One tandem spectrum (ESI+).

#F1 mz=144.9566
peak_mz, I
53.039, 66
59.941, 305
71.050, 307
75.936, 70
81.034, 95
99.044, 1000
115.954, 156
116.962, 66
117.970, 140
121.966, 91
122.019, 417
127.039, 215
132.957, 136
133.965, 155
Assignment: Reads as inorganic or metal-containing ion. This scan alone may not settle the call. Estimated probability 0.78. RT 7.2 min.

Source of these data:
Sample origin: Golden Syrian hamster
Mass spectrometer: Q Exactive Plus
Preparation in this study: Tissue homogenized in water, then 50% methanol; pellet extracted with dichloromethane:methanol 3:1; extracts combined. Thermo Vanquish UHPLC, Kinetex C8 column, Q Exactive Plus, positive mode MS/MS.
Treatment: no antibiotics
Method: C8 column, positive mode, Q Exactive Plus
Material: spleen
Health: infected with Leishmania donovani
Project: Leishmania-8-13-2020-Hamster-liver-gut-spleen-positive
